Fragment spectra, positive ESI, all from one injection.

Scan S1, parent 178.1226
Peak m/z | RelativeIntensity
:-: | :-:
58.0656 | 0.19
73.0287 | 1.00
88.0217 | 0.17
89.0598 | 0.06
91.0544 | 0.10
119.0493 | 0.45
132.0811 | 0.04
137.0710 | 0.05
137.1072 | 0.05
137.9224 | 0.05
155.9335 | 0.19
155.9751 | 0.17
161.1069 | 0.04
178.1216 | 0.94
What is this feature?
Ion formula C11H16NO+; adduct and structure open. Retention time: 5.3 min.

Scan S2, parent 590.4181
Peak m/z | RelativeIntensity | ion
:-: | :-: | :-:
55.0547 | 0.08 | C4H7+
57.0339 | 0.08 | C3H5O+
57.0704 | 0.10 | C4H9+
67.0547 | 0.29 | C5H7+
69.0700 | 0.16 | C5H9+
80.9481 | 0.20 | 
81.0701 | 0.28 | C6H9+
82.9448 | 0.08 | 
83.0858 | 0.12 | C6H11+
85.1011 | 0.07 | C6H13+
91.0541 | 0.06 | C7H7+
93.0700 | 0.06 | C7H9+
95.0858 | 0.32 | C7H11+
97.1012 | 0.11 | C7H13+
105.0697 | 0.10 | C8H9+
107.0857 | 0.07 | C8H11+
109.1012 | 0.07 | C8H13+
119.0859 | 0.07 | C9H11+
121.1010 | 0.23 | C9H13+
129.0547 | 0.63 | C6H9O3+
133.1012 | 0.21 | C10H13+
137.1327 | 0.07 | C10H17+
147.1169 | 0.06 | C11H15+
161.1326 | 0.08 | C12H17+
357.3523 | 0.32 | C26H45+
375.3621 | 0.08 | C26H47O+
449.3996 | 1.00 | C29H53O3+ (loss of C2H8NO4P)
450.4040 | 0.19 | 
Annotation?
Ion formula probably C31H61NO7P+. Class: Glycerophospholipids. Retention time: 5.4 min.

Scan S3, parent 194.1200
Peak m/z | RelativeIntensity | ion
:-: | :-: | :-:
58.0656 | 0.17 | C3H8N+ (loss of C8H8O2)
89.0598 | 0.13 | 
107.0490 | 0.02 | C7H7O+ (loss of C4H9NO)
133.0860 | 0.03 | 
135.0441 | 0.54 | C8H7O2+ (loss of C3H9N)
194.1175 | 1.00 | C11H16NO2+ (precursor)
Best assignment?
Likely formula C11H15NO2 ([M+H]+, ion C11H16NO2+). Retention time: 5.2 min.
Structure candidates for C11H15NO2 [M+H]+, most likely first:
- 20% Butyl 4-aminobenzoate, CCCCOC(=O)c1ccc(N)cc1
- 4% pentyl pyridine-4-carboxylate, CCCCCOC(=O)c1ccncc1
- 76% not listed

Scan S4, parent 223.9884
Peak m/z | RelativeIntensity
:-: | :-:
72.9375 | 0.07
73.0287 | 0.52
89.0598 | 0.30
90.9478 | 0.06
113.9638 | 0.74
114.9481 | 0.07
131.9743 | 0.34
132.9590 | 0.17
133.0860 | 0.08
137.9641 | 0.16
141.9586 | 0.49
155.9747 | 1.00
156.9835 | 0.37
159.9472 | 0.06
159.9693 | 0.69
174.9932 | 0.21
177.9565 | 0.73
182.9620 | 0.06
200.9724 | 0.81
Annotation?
Reads as inorganic or metal-containing ion. Retention time: 5.3 min.

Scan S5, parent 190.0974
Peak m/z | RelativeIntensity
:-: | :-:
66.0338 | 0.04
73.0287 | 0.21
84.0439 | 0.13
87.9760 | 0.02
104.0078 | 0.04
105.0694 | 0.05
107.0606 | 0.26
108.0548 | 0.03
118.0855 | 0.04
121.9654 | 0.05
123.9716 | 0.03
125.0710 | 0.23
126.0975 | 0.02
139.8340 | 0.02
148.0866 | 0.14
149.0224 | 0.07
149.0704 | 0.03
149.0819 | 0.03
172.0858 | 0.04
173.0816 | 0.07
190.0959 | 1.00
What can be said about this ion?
Precursor loses C2H2O to 148.0866. Low-mass fragments fit 149.0819 C7H9N4+, 148.0866 C8H10N3+, 107.0606 C6H7N2+, 105.0694 C8H9+, 84.0439 C4H6NO+, 66.0338 C4H4N+. Retention time: 5.3 min.

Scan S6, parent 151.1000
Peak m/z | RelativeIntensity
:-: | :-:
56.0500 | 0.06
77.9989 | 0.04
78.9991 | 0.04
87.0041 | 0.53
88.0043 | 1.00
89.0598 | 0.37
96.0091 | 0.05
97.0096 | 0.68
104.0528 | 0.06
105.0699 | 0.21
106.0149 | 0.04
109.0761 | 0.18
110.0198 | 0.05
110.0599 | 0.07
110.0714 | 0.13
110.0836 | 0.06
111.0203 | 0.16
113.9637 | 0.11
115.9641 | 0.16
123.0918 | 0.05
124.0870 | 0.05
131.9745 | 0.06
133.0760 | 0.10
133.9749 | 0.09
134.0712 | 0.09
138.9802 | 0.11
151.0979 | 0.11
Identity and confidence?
Low-mass fragments fit 110.0599 C6H8NO+, 105.0699 C8H9+, 56.0500 C3H6N+. Retention time: 5.3 min.

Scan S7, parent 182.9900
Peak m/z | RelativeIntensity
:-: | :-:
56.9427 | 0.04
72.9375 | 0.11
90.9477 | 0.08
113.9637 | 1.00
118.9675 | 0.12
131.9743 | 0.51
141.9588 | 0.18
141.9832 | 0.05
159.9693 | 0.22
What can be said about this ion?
Reads as inorganic or metal-containing ion. Retention time: 5.3 min.

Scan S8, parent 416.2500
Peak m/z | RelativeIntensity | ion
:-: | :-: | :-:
73.0287 | 0.56 | C3H5O2+
80.9481 | 0.17 | 
89.0598 | 1.00 | C4H9O2+
90.9766 | 0.04 | 
96.9219 | 0.05 | 
133.0859 | 0.54 | C6H13O3+
177.1126 | 0.18 | C8H17O4+
205.1078 | 0.05 | C9H17O5+
234.8882 | 0.04 | 
371.2276 | 0.14 | C16H35O9+ (loss of CH3NO)
397.3097 | 0.05 | 
398.1393 | 0.05 | 
399.2181 | 0.05 | 
Which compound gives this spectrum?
Likely formula C17H34O10 ([M+NH4]+, ion C17H38NO10+). Class: Carboxylic acids and derivatives. Retention time: 5.3 min.
Structure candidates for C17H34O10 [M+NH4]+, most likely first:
- 21% O=COCCOCCOCCOCCOCCOCCOCCOCCO (in silico)
- 79% not listed

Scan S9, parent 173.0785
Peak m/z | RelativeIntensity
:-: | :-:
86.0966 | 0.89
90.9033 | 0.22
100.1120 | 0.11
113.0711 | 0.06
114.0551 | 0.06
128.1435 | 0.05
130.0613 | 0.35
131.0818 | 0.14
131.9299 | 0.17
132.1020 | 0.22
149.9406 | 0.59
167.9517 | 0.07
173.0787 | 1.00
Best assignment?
Low-mass fragments fit 131.0818 C5H11N2O2+, 114.0551 C5H8NO2+, 113.0711 C5H9N2O+. Retention time: 5.5 min.

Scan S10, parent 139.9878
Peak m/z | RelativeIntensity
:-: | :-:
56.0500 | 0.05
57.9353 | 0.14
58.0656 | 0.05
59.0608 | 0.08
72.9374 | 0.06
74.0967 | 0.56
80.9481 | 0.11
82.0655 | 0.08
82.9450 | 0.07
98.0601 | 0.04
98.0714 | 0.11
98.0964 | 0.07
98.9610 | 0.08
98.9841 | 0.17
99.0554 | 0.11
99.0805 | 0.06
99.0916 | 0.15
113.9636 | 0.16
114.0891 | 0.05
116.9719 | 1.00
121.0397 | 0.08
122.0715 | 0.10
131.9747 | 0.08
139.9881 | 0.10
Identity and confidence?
Reads as inorganic or metal-containing ion. This scan alone may not settle the call. Retention time: 5.4 min.

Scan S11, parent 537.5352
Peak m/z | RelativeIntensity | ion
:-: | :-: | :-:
281.2948 | 0.32 | C18H37N2+
282.2786 | 1.00 | C18H36NO+
283.2822 | 0.07 | 
299.3052 | 0.26 | C18H39N2O+
537.5366 | 0.07 | C34H69N2O2+ (precursor)
Annotation?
Tentatively N-[2-(hexadecanoylamino)ethyl]hexadecanamide, CCCCCCCCCCCCCCCC(=O)NCCNC(=O)CCCCCCCCCCCCCCC or a related isomer (C34H68N2O2, [M+H]+). Class: Fatty Acyls. Retention time: 5.5 min.
Structure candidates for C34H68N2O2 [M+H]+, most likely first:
- 68% N-[2-(hexadecanoylamino)ethyl]hexadecanamide, CCCCCCCCCCCCCCCC(=O)NCCNC(=O)CCCCCCCCCCCCCCC
- 32% not listed

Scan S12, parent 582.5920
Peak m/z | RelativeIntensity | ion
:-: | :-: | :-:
80.9480 | 0.05 | 
281.2949 | 0.28 | C18H37N2+
282.2784 | 1.00 | C18H36NO+
283.2812 | 0.05 | 
299.3058 | 0.32 | C18H39N2O+
537.5385 | 0.19 | 
Identity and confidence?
Tentatively N-[2-(hexadecanoylamino)ethyl]octadecanamide, CCCCCCCCCCCCCCCCCC(=O)NCCNC(=O)CCCCCCCCCCCCCCC or a related isomer (C36H72N2O2, [M+NH4]+). Retention time: 5.2 min.
Structure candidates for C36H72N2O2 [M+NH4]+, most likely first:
- 51% N-[2-(hexadecanoylamino)ethyl]octadecanamide, CCCCCCCCCCCCCCCCCC(=O)NCCNC(=O)CCCCCCCCCCCCCCC
- 49% not listed

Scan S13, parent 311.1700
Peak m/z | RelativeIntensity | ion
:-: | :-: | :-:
57.0704 | 0.09 | C4H9+
71.0860 | 0.05 | C5H11+
73.0287 | 1.00 | C3H5O2+
74.9915 | 0.05 | 
80.9480 | 0.25 | 
81.0699 | 0.06 | C6H9+
82.9450 | 0.16 | 
89.0597 | 0.98 | C4H9O2+
90.9766 | 0.06 | 
133.0861 | 0.52 | C6H13O3+ (loss of C7H14O5)
133.1176 | 0.04 | 
156.0761 | 0.05 | 
158.1543 | 0.07 | 
177.1120 | 0.08 | C8H17O4+ (loss of C5H10O4)
239.1491 | 0.08 | C10H23O6+ (loss of C3H4O2)
270.2791 | 0.47 | 
270.3093 | 0.05 | 
279.2315 | 0.06 | 
283.1750 | 0.05 | C12H27O7+ (loss of CO)
What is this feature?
Tentatively O=COCCOCCOCCOCCOCCOCCO (C13H26O8, [M+H]+). Retention time: 5.4 min.
Structure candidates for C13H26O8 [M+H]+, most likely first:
- 63% O=COCCOCCOCCOCCOCCOCCO
- 4% O=C(O)CCOCCOCCOCCOCCOCCO
- 33% not listed

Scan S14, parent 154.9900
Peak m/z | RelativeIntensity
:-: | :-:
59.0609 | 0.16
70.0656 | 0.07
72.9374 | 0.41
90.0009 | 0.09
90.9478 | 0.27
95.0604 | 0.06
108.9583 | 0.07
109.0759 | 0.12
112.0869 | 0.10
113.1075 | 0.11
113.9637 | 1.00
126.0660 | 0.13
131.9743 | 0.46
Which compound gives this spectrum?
Reads as inorganic or metal-containing ion. Retention time: 5.4 min.

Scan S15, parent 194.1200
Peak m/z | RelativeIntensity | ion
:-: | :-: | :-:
58.0656 | 0.17 | C3H8N+ (loss of C8H8O2)
89.0597 | 0.14 | 
107.0490 | 0.02 | C7H7O+ (loss of C4H9NO)
133.0857 | 0.03 | 
135.0441 | 0.52 | C8H7O2+ (loss of C3H9N)
194.1174 | 1.00 | C11H16NO2+ (precursor)
Best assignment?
Likely formula C11H15NO2 ([M+H]+, ion C11H16NO2+). Retention time: 5.4 min.
Structure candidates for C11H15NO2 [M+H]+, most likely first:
- 20% Butyl 4-aminobenzoate, CCCCOC(=O)c1ccc(N)cc1
- 4% pentyl pyridine-4-carboxylate, CCCCCOC(=O)c1ccncc1
- 76% not listed

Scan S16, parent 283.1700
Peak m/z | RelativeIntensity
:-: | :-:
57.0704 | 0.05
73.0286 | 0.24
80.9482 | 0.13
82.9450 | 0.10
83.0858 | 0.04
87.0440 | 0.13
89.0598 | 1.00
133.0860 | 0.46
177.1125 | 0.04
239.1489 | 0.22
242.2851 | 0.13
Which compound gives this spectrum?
Low-mass fragments fit 133.0860 C6H13O3+, 89.0598 C4H9O2+, 87.0440 C4H7O2+, 73.0286 C3H5O2+. Retention time: 5.2 min.

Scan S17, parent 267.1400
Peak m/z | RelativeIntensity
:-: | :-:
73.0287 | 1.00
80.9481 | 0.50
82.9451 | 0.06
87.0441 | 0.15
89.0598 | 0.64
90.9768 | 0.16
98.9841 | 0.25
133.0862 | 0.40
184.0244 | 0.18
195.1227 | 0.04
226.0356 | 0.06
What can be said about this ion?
Low-mass fragments fit 89.0598 C4H9O2+, 87.0441 C4H7O2+, 73.0287 C3H5O2+. Retention time: 5.3 min.

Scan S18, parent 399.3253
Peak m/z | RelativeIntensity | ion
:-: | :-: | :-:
55.0548 | 0.09 | C4H7+
57.0704 | 0.31 | C4H9+
61.9010 | 0.04 | 
69.0702 | 0.06 | C5H9+
71.0857 | 0.08 | C5H11+
73.0287 | 1.00 | C3H5O2+
74.1045 | 0.05 | 
80.9480 | 0.29 | 
81.0700 | 0.08 | C6H9+
82.9450 | 0.09 | 
83.0855 | 0.09 | C6H11+
89.0598 | 0.82 | 
95.0854 | 0.13 | C7H11+
97.1014 | 0.07 | C7H13+
101.0964 | 0.08 | C6H13O+
107.0852 | 0.05 | C8H11+
123.1174 | 0.05 | C9H15+
125.8495 | 0.04 | 
129.0549 | 0.08 | 
133.0860 | 0.46 | 
135.1169 | 0.06 | C10H15+
177.1125 | 0.08 | 
184.8894 | 0.07 | 
192.1166 | 0.05 | 
199.0731 | 0.27 | 
299.1615 | 0.07 | 
363.3057 | 0.07 | C27H39+ (loss of 2 H2O)
381.3138 | 0.12 | C27H41O+ (loss of H2O)
Annotation?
Ion formula C27H43O2+; adduct and structure open. This scan alone may not settle the call. Retention time: 5.5 min.
Structure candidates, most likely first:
- 4% CC(C)CCCC(C)C1CCC2C3CC(=O)OC4=CC(O)CCC4(C)C3CCC12C as [M+H-H2O]+
- 3% CC(C)CCCC(C)C1CCC2C(CC(=O)O)C(C3(C)CCC=CC3=O)CCC12C as [M+H-H2O]+
- 3% CC(C)CCCC(C)C1CCC2C(CC(=O)O)C(C3(C)CCC(O)CC3=O)CCC12C as [M+H-2H2O]+
- 90% not listed

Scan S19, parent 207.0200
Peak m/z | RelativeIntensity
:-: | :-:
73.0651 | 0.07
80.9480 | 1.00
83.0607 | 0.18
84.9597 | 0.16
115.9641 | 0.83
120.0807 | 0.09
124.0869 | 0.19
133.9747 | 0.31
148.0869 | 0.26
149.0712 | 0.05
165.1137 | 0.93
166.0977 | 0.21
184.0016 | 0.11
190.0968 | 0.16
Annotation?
Unknown. Retention time: 5.4 min.

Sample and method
Source given for the study: environmental samples
MS platform: Q Exactive
Preparation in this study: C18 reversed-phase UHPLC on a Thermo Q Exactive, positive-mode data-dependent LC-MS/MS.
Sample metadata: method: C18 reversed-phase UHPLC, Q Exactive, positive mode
Title: EMP 500 Metabolomics
Repository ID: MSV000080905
